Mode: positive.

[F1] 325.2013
* 95.0854	52 "C7H11+"
* 111.0442	49 "C6H7O2+"
* 153.0552	86 "C8H9O3+"
* 181.1224	39
* 191.1066	27
* 209.1174	1000 "C12H17O3+"
* 231.0652	91
* 237.1124	867 "C13H17O4+ loss of C5H12O"
* 269.1381	154 "C14H21O5+ loss of C4H8"
* 293.1743	88 "C17H25O4+ loss of CH4O"
Result: C18H29O5+; most likely C18H28O5 as [M+H]+. No structure assigned. (p = 0.83). Observed at 5.1 min.

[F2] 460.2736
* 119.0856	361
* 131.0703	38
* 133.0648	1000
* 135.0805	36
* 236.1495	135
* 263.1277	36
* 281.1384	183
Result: Ranked ion formulas (unconfirmed): C23H42NO6S+ (92% of fragment height). Under C23H42NO6S+: peaks explained: 281.1384 C15H21O5+, 236.1495 C10H22NO5+, 133.0648 C9H9O+, 119.0856 C9H11+. Observed at 5.1 min.

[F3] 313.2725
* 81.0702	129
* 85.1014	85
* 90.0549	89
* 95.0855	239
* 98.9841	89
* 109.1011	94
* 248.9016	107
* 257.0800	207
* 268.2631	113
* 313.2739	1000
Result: Ion formula C19H37O3+; adduct and structure open. This scan alone may not settle the call. Observed at 5.1 min.

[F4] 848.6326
* 99.0807	47 "C6H11O+"
* 101.0963	46 "C6H13O+"
* 115.0754	157 "C6H11O2+"
* 117.0911	1000 "C6H13O2+"
* 175.1329	349 "C9H19O3+"
* 233.1748	76 "C12H25O4+"
* 291.2164	24
* 447.3477	43 "C28H47O4+"
Result: Likely CC(O)COC(C)COC(C)COC(C)COC(C)COC(C)COC(C)COC(C)COC(C)COC(C)COC(C)COC(C)COC(C)COC(C)CO (C42H86O15, [M+NH4]+). Likely class: Organooxygen compounds. (p = 0.78). Observed at 5.2 min.
Structure candidates for C42H86O15 [M+NH4]+, most likely first: CC(O)COC(C)COC(C)COC(C)COC(C)COC(C)COC(C)COC(C)COC(C)COC(C)COC(C)COC(C)COC(C)COC(C)CO (0.78); none of these (0.22)

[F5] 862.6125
* 103.0753	155 "C5H11O2+"
* 117.0911	126 "C6H13O2+"
* 131.0704	1000 "C6H11O3+"
* 160.9154	20
* 175.1330	32
* 189.1122	30
* 517.5835	26
* 576.6678	23
Result: Ion formula probably C42H88NO16+. (p = 0.57). Observed at 5.2 min.
Structure candidates for C42H84O16 [M+NH4]+, most likely first: CC(O)COC(C)COC(C)COC(C)COC(C)COC(C)COC(C)COC(C)COC(C)COC(C)COC(C)COC(C)COC(C)COC(C)C(=O)O (in silico) (0.08); CC(O)COC(C)COC(C)COC(C)COC(C)COC(C)COC(C)COC(C)COC(C)COC(C)COC(C)COC(C)COC(C)COCCC(=O)O (0.05); none of these (0.87)

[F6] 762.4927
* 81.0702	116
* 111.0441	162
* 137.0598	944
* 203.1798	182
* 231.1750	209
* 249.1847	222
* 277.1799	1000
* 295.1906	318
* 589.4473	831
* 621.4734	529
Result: Precursor loses C2H8NO4P to 621.4734. Small ions: 111.0441 C6H7O2+, 81.0702 C6H9+. Observed at 5.2 min.

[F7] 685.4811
* 81.0701	363 "C6H9+"
* 93.0701	234 "C7H9+"
* 95.0858	372 "C7H11+"
* 107.0856	187 "C8H11+"
* 109.1012	195 "C8H13+"
* 121.1012	214 "C9H13+"
* 135.1170	190 "C10H15+"
* 169.0261	211 "C4H10O5P+"
* 313.2736	194 "C19H37O3+"
* 573.4893	1000 "C37H65O4+"
Result: Tentatively CCC=CCC=CCC=CCCCCCCCC(=O)OC(COC(=O)CCCCCCCCCCCCCCC)COP(=O)(O)OC or a related isomer (C38H69O8P, [M+H]+). (p = 0.56). Observed at 5.2 min.
Structure candidates for C38H69O8P [M+H]+, most likely first: CCC=CCC=CCC=CCCCCCCCC(=O)OC(COC(=O)CCCCCCCCCCCCCCC)COP(=O)(O)OC (0.56); CCC=CCC=CCC=CCCCCCCCC(=O)OCC(COP(=O)(O)OC)OC(=O)CCCCCCCCCCCCCCC (in silico) (0.05); none of these (0.39)

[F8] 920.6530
* 103.0755	171 "C5H11O2+"
* 117.0912	110 "C6H13O2+"
* 131.0705	1000 "C6H11O3+"
* 189.1127	28
* 208.9198	20
* 283.3063	22
* 342.4245	21
* 447.3488	26
* 638.4084	25
* 778.3619	23
Result: Ion formula probably C45H94NO17+. (p = 0.66). Observed at 5.3 min.
Structure candidates for C45H90O17 [M+NH4]+, most likely first: CC(O)COC(C)COC(C)COC(C)COC(C)COC(C)COC(C)COC(C)COC(C)COC(C)COC(C)COC(C)COC(C)COC(C)COC(C)C(=O)O (in silico) (0.12); CC(O)COC(C)COC(C)COC(C)COC(C)COC(C)COC(C)COC(C)COC(C)COC(C)COC(C)COC(C)COC(C)COC(C)COCCC(=O)O (0.05); none of these (0.83)

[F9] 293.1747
* 79.0545	34 "C6H7+"
* 95.0856	43 "C7H11+"
* 107.0850	42 "C8H11+"
* 121.1017	51 "C9H13+"
* 181.0498	148 "C9H9O4+"
* 191.1067	61 "C12H15O2+"
* 209.1177	190 "C12H17O3+ loss of C5H8O"
* 219.1018	42 "C13H15O3+ loss of C4H10O"
* 237.1121	547 "C13H17O4+ loss of C4H8"
* 293.1739	1000 "C17H25O4+ precursor"
Result: C17H25O4+; most likely C17H24O4 as [M+H]+. No structure assigned. (p = 0.80). Observed at 5.3 min.

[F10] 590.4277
* 85.1014	231 "C6H13+"
* 87.0442	174 "C4H7O2+"
* 89.0599	1000
* 121.0650	295 "C8H9O+"
* 133.0861	794
* 147.0802	124 "C10H11O+"
* 165.0912	199 "C10H13O2+"
* 177.1127	201
* 247.2056	248 "C17H27O+"
* 291.2324	414 "C19H31O2+"
Result: Tentatively CCCCCCCCCc1ccc(OCCOCCOCCOCCOCCOCCOCCOCCO)cc1 or a related isomer (C31H56O9, [M+NH4]+). Likely class: Phenol ethers. (p = 0.52). Observed at 5.4 min.
Structure candidates for C31H56O9 [M+NH4]+, most likely first: CCCCCCCCCc1ccc(OCCOCCOCCOCCOCCOCCOCCOCCO)cc1 (0.30); CCCCCCC(C)(C)c1ccc(OCCOCCOCCOCCOCCOCCOCCOCCO)cc1 (0.20); none of these (0.50)

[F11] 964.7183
* 87.0440	36
* 99.0806	46 "C6H11O+"
* 101.0962	42 "C6H13O+"
* 115.0757	258 "C6H11O2+"
* 117.0911	1000 "C6H13O2+"
* 175.1333	361 "C9H19O3+"
* 233.1750	158 "C12H25O4+"
* 246.0583	37
* 559.5480	36
* 605.2401	42
Result: Likely CC(O)COC(C)COC(C)COC(C)COC(C)COC(C)COC(C)COC(C)COC(C)COC(C)COC(C)COC(C)COC(C)COC(C)COC(C)COC(C)CO (C48H98O17, [M+NH4]+). Likely class: Organooxygen compounds. (p = 0.75). Observed at 5.4 min.
Structure candidates for C48H98O17 [M+NH4]+, most likely first: CC(O)COC(C)COC(C)COC(C)COC(C)COC(C)COC(C)COC(C)COC(C)COC(C)COC(C)COC(C)COC(C)COC(C)COC(C)COC(C)CO (0.75); none of these (0.25)

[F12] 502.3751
* 85.1017	186 "C6H13+"
* 89.0599	1000
* 121.0649	501 "C8H9O+"
* 133.0860	628
* 165.0912	458 "C10H13O2+"
* 177.1126	190
* 247.2052	193 "C17H27O+"
* 291.2324	360
* 359.2064	401 "C18H31O7+"
* 485.3490	211 "C27H49O7+ loss of NH3"
Result: Tentatively CCCCCCCCCc1ccc(OCCOCCOCCOCCOCCOCCO)cc1 or a related isomer (C27H48O7, [M+NH4]+). (p = 0.51). Observed at 5.4 min.
Structure candidates for C27H48O7 [M+NH4]+, most likely first: CCCCCCC(C)(C)c1ccc(OCCOCCOCCOCCOCCOCCO)cc1 (0.21); CCCCCCCCCc1ccc(OCCOCCOCCOCCOCCOCCO)cc1 (0.14); none of these (0.65)

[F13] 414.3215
* 81.0701	69 "C6H9+"
* 85.1015	122 "C6H13+"
* 89.0598	585
* 93.0702	76 "C7H9+"
* 121.0649	862 "C8H9O+"
* 133.0647	222 "C9H9O+"
* 133.0860	287
* 165.0911	559 "C10H13O2+"
* 271.1541	1000 "C14H23O5+"
* 322.3438	73
Result: C23H44NO5+; most likely C23H40O5 as [M+NH4]+. No structure assigned. (p = 0.96). Observed at 5.4 min.
Structure candidates for C23H40O5 [M+NH4]+, most likely first: CCCCCCC(C)(C)c1ccc(OCCOCCOCCOCCO)cc1 (0.30); none of these (0.70)

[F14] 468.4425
* 84.0812	47 "C5H10N+"
* 85.0650	57 "C5H9O+"
* 85.1015	43 "C6H13+"
* 89.0598	207
* 102.0915	196 "C5H12NO+"
* 133.0860	113
* 311.2944	615 "C20H39O2+"
* 328.3211	104 "C20H42NO2+"
* 368.3527	778 "C23H46NO2+"
* 468.4416	1000 "C29H58NO3+ precursor"
Result: Tentatively CCCCCCCCCCCCCCCCCC(=O)OCCN1C(C)(C)CC(O)CC1(C)C or a related isomer (C29H57NO3, [M+H]+). Likely class: Fatty Acyls. (p = 0.69). Observed at 5.4 min.
Structure candidates for C29H57NO3 [M+H]+, most likely first: CCCCCCCCCCCCCCCCCC(=O)OCCN1C(C)(C)CC(O)CC1(C)C (0.69); none of these (0.31)

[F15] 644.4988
* 87.0442	81 "C4H7O2+"
* 89.0599	104 "C4H9O2+"
* 103.0391	1000 "C4H7O3+"
* 117.0912	119 "C6H13O2+"
* 133.0858	31
* 163.0965	57 "C7H15O4+"
* 175.1329	48 "C9H19O3+"
* 191.0915	118 "C8H15O5+"
* 233.1750	21
Result: Ion formula probably C32H70NO11+. This scan alone may not settle the call. (p = 0.70). Observed at 5.4 min.
Structure candidates for C32H66O11 [M+NH4]+, most likely first: CCCCCCCCCCCCOCCOCCOCCOCCOCCOCCOCCOCCOCCOCCO (0.41); none of these (0.59)

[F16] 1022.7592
* 81.0698	70 "C6H9+"
* 87.0444	73 "C4H7O2+"
* 101.0966	68 "C6H13O+"
* 109.1241	66
* 115.0755	153 "C6H11O2+"
* 117.0912	1000 "C6H13O2+"
* 175.1331	311 "C9H19O3+"
* 294.3437	67
* 453.7429	75
Result: Tentatively CC(O)COC(C)COC(C)COC(C)COC(C)COC(C)COC(C)COC(C)COC(C)COC(C)COC(C)COC(C)COC(C)COC(C)COC(C)COC(C)COC(C)CO (C51H104O18, [M+NH4]+). (p = 0.58). Observed at 5.5 min.
Structure candidates for C51H104O18 [M+NH4]+, most likely first: CC(O)COC(C)COC(C)COC(C)COC(C)COC(C)COC(C)COC(C)COC(C)COC(C)COC(C)COC(C)COC(C)COC(C)COC(C)COC(C)COC(C)CO (0.58); none of these (0.42)

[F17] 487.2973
* 263.0468	420 "C13H12O4P+"
* 319.1095	531 "C17H20O4P+"
* 375.1724	1000 "C21H28O4P+"
* 431.2349	180 "C25H36O4P+ loss of C4H8"
Result: Tentatively CC(C)(C)c1cc2c(c(C(C)(C)C)c1)OP(=O)(O)Oc1c(cc(C(C)(C)C)cc1C(C)(C)C)C2 (C29H43O4P, [M+H]+). Likely class: Organic phosphoric acids and derivatives. (p = 0.54). Observed at 5.5 min.
Structure candidates for C29H43O4P [M+H]+, most likely first: CC(C)(C)c1cc2c(c(C(C)(C)C)c1)OP(=O)(O)Oc1c(cc(C(C)(C)C)cc1C(C)(C)C)C2 (0.54); CC(C)(C)c1ccc2c(C(C)(C)C)c1Cc1c(C(C)(C)C)ccc(c1C(C)(C)C)OP(=O)(O)O2 (0.04); COP1(=O)Oc2c(cc(C(C)(C)C)cc2C(C)(C)C)-c2cc(C(C)(C)C)cc(C(C)(C)C)c2O1 (0.04); CC(C)(C)c1cc2c(c(C(C)(C)C)c1)Cc1c(cc(C(C)(C)C)cc1C(C)(C)C)OP(=O)(O)O2 (0.04); none of these (0.34)

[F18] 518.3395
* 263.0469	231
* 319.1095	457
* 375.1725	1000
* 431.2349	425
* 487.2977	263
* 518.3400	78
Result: Ranked ion formulas (unconfirmed): C30H49NO4P+ (100% of fragment height). Precursor loses CH5N to 487.2977. Observed at 5.5 min.

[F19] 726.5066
* 79.0545	159 "C6H7+"
* 81.0702	373 "C6H9+"
* 91.0544	92 "C7H7+"
* 93.0700	216 "C7H9+"
* 95.0857	305 "C7H11+"
* 107.0856	160 "C8H11+"
* 109.1014	149 "C8H13+"
* 121.1013	162 "C9H13+"
* 135.1170	109 "C10H15+"
* 597.4886	1000
Result: Tentatively CCC=CCC=CCC=CCCCCCCCC(=O)OC(COC(=O)CCCCCCCC=CCC=CCCCCC)COP(=O)(O)OC or a related isomer (C40H69O8P, [M+NH4]+). Likely class: Glycerophospholipids. (p = 0.66). Observed at 5.5 min.
Structure candidates for C40H69O8P [M+NH4]+, most likely first: CCC=CCC=CCC=CCCCCCCCC(=O)OC(COC(=O)CCCCCCCC=CCC=CCCCCC)COP(=O)(O)OC (0.66); CCC=CCC=CCC=CCCCCCCCCCC(=O)OC(COC(=O)CCCCCCCC=CCC=CCCC)COP(=O)(O)OC (0.04); none of these (0.30)

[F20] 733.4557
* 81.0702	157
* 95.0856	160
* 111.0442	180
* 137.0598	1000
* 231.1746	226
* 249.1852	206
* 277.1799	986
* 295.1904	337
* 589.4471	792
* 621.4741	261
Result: Ranked ion formulas (unconfirmed): C41H65O11+ (96% of fragment height); C40H66N2O8P+ (96% of fragment height). Small ions: 111.0442 C6H7O2+, 95.0856 C7H11+, 81.0702 C6H9+. Observed at 5.5 min.

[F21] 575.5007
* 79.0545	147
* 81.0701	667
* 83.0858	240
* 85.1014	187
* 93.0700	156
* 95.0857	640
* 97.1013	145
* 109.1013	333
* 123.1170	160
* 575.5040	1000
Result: Ranked ion formulas (unconfirmed): C32H67N2O6+ (100% of fragment height). Small ions: 123.1170 C9H15+, 109.1013 C8H13+, 97.1013 C7H13+, 95.0857 C7H11+, 93.0700 C7H9+, 85.1014 C6H13+, 83.0858 C6H11+, 81.0701 C6H9+, 79.0545 C6H7+. Observed at 5.5 min.

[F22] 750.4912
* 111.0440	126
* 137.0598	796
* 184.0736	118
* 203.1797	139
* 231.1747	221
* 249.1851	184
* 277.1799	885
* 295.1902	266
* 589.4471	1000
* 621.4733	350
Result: Ranked ion formulas (unconfirmed): C38H73NO11P+ (100% of fragment height). Small ions: 111.0440 C6H7O2+. Observed at 5.5 min.

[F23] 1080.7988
* 115.0752	262 "C6H11O2+"
* 117.0911	1000 "C6H13O2+"
* 175.1332	352 "C9H19O3+"
* 233.1752	99 "C12H25O4+"
* 447.3455	59 "C28H47O4+"
Result: C54H114NO19+; most likely C54H110O19 as [M+NH4]+. No structure assigned. Likely class: Organooxygen compounds. (p = 0.88). Observed at 5.5 min.
Structure candidates for C54H110O19 [M+NH4]+, most likely first: CC(O)COC(C)COC(C)COC(C)COC(C)COC(C)COC(C)COC(C)COC(C)COC(C)COC(C)COC(C)COC(C)COC(C)COC(C)COC(C)COC(C)COC(C)CO (0.46); none of these (0.54)

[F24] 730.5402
* 79.0545	140 "C6H7+"
* 81.0701	286 "C6H9+"
* 93.0701	219 "C7H9+"
* 95.0857	366 "C7H11+"
* 109.1013	150 "C8H13+"
* 121.1013	144 "C9H13+"
* 169.0263	153 "C4H10O5P+"
* 184.0736	227 "C5H15NO4P+"
* 573.4890	402 "C37H65O4+"
* 601.5192	1000 "C39H69O4+"
Result: C40H77NO8P+; most likely C40H76NO8P as [M+H]+. No structure assigned. Likely class: Glycerophospholipids. (p = 0.90). Observed at 5.6 min.
Structure candidates for C40H73O8P [M+NH4]+, most likely first: CCC=CCC=CCC=CCCCCCCCC(=O)OC(COC(=O)CCCCCCCCCCCCCCCCC)COP(=O)(O)OC (0.19); none of these (0.81)

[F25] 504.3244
* 263.0468	220 "C13H12O4P+"
* 319.1095	431 "C17H20O4P+"
* 375.1724	1000 "C21H28O4P+"
* 431.2348	440 "C25H36O4P+ loss of C4H11N"
* 487.2977	243 "C29H44O4P+ loss of NH3"
Result: Tentatively CC(C)(C)c1cc2c(c(C(C)(C)C)c1)OP(=O)(O)Oc1c(cc(C(C)(C)C)cc1C(C)(C)C)C2 (C29H43O4P, [M+NH4]+). (p = 0.63). Observed at 5.6 min.
Structure candidates for C29H43O4P [M+NH4]+, most likely first: CC(C)(C)c1cc2c(c(C(C)(C)C)c1)OP(=O)(O)Oc1c(cc(C(C)(C)C)cc1C(C)(C)C)C2 (0.63); none of these (0.37)

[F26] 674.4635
* 89.0598	292
* 133.0861	475
* 163.1118	264 "C11H15O+"
* 267.1231	1000 "C14H19O5+"
* 323.1854	885 "C18H27O5+"
* 415.1757	383
* 433.1866	215 "C23H29O8+"
* 471.2397	259
* 489.2516	152
* 527.3029	392
Result: Tentatively CC(C)(C)c1cc(CCC(=O)OCC(CO)(CO)COC(=O)CCc2cc(C(C)(C)C)c(O)c(C(C)(C)C)c2)cc(C(C)(C)C)c1O (C39H60O8, [M+NH4]+). (p = 0.56). Observed at 5.6 min.
Structure candidates for C39H60O8 [M+NH4]+, most likely first: CC(C)(C)c1cc(CCC(=O)OCC(CO)(CO)COC(=O)CCc2cc(C(C)(C)C)c(O)c(C(C)(C)C)c2)cc(C(C)(C)C)c1O (0.56); none of these (0.44)

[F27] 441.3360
* 81.0702	118 "C6H9+"
* 83.0857	420 "C6H11+"
* 93.0700	78 "C7H9+"
* 95.0857	78 "C7H11+"
* 275.1640	88 "C17H23O3+"
* 285.1850	108 "C19H25O2+"
* 301.1798	244 "C19H25O3+"
* 315.2320	120 "C21H31O2+"
* 423.3255	82 "C29H43O2+ loss of H2O"
* 441.3365	1000 "C29H45O3+ precursor"
Result: Ion formula C29H45O3+; adduct and structure open. This scan alone may not settle the call. (p = 0.96). Observed at 5.6 min.

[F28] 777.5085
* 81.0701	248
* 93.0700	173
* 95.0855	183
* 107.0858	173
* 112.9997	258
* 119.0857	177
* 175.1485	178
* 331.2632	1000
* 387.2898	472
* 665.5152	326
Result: Small ions: 119.0857 C9H11+, 107.0858 C8H11+, 95.0855 C7H11+, 93.0700 C7H9+, 81.0701 C6H9+. Observed at 5.6 min.

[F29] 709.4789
* 81.0701	150 "C6H9+"
* 93.0701	58 "C7H9+"
* 95.0857	190 "C7H11+"
* 103.0390	126 "C4H7O3+"
* 109.1015	99 "C8H13+"
* 134.9819	957 "CH5NaO4P+"
* 184.0736	125 "C9H12O4+•"
* 575.5033	208
* 597.4862	1000
* 709.4794	291 "C38H71NaO8P+ precursor"
Result: C38H71NaO8P+; most likely C38H71O8P as [M+Na]+. No structure assigned. Likely class: Glycerophospholipids. (p = 0.97). Observed at 5.6 min.
Structure candidates for C38H71O8P [M+Na]+, most likely first: CCCCCC=CCC=CCCCCCCCC(=O)OC(COC(=O)CCCCCCCCCCCCCCC)COP(=O)(O)OC (0.30); CCCCCC=CCC=CCCCCCCCC(=O)OCC(COP(=O)(O)OC)OC(=O)CCCCCCCCCCCCCCC (in silico) (0.05); CCCCCCC=CCC=CCCCCCCCC(=O)OC(COC(=O)CCCCCCCCCCCCCC)COP(=O)(O)OC (0.04); CCCCCC=CCC=CCCCCCCCCCC(=O)OC(COC(=O)CCCCCCCCCCCCC)COP(=O)(O)OC (0.03); none of these (0.58)

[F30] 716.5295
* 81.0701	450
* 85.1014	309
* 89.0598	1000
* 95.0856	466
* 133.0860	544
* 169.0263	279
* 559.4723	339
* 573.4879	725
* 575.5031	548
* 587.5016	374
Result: Ranked ion formulas (unconfirmed): C39H74NO10+ (95% of fragment height). Small ions: 133.0860 C6H13O3+, 95.0856 C7H11+, 89.0598 C4H9O2+, 85.1014 C6H13+, 81.0701 C6H9+. Observed at 5.6 min.

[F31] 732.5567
* 81.0701	341 "C6H9+"
* 83.0857	109 "C6H11+"
* 95.0856	375 "C7H11+"
* 97.1014	114 "C7H13+"
* 103.0388	120 "C4H7O3+"
* 109.1012	205 "C8H13+"
* 169.0263	218 "C4H10O5P+"
* 184.0735	176 "C5H15NO4P+"
* 575.5034	1000 "C37H67O4+"
* 603.5338	889 "C39H71O4+"
Result: C40H79NO8P+; most likely C40H75O8P as [M+NH4]+. No structure assigned. Likely class: Glycerophospholipids. (p = 0.97). Observed at 5.7 min.
Structure candidates for C40H75O8P [M+NH4]+, most likely first: CCCCCC=CCC=CCCCCCCCC(=O)OC(COC(=O)CCCCCCCCCCCCCCC)COP(=O)(O)OCCC (0.30); CCCCCC=CCC=CCCCCCCCCCC(=O)OC(COC(=O)CCCCCCCCCCCCCCC)COP(=O)(O)OC (0.15); CCCCCCCCC=CCCCCCCCC(=O)OCC(COP(=O)(O)OC)OC(=O)CCCCCCCC=CCCCCCCCC (0.12); none of these (0.43)

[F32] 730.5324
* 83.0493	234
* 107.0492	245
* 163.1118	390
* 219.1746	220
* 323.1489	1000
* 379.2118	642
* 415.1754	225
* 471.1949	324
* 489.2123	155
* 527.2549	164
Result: Ranked ion formulas (unconfirmed): C40H78NO6P2+ (72% of fragment height). Small ions: 163.1118 C11H15O+, 107.0492 C7H7O+, 83.0493 C5H7O+. Observed at 5.7 min.

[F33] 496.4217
* 85.1014	90 "C6H13+"
* 89.0598	1000
* 109.1017	45 "C8H13+"
* 133.0860	597
* 177.1125	88
* 283.1756	246 "C12H27O7+"
* 380.9997	47
* 408.0807	58
* 464.1105	49
* 479.3952	98 "C26H55O7+ loss of NH3"
Result: C26H58NO7+; most likely C26H54O7 as [M+NH4]+. No structure assigned. (p = 0.89). Observed at 5.7 min.
Structure candidates for C26H54O7 [M+NH4]+, most likely first: 3,6,9,12,15,18-Hexaoxadotriacontan-1-ol, CCCCCCCCCCCCCCOCCOCCOCCOCCOCCOCCO (0.30); CCCCCCCCCCCCC(C)OCCOCCOCCOCCOCCOCCO (in silico) (0.07); none of these (0.63)

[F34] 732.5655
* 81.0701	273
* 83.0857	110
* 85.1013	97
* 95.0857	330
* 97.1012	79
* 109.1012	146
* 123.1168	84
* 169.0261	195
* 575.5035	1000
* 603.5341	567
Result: Small ions: 123.1168 C9H15+, 109.1012 C8H13+, 97.1012 C7H13+, 95.0857 C7H11+, 85.1013 C6H13+, 83.0857 C6H11+, 81.0701 C6H9+. Observed at 5.7 min.

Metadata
Organism or sample type: Cucumis melo
Acquired on: Q Exactive
Sample metadata: material: root; treatment: Pseudomonas 1606 and 3610 together
Project: bacterized plants
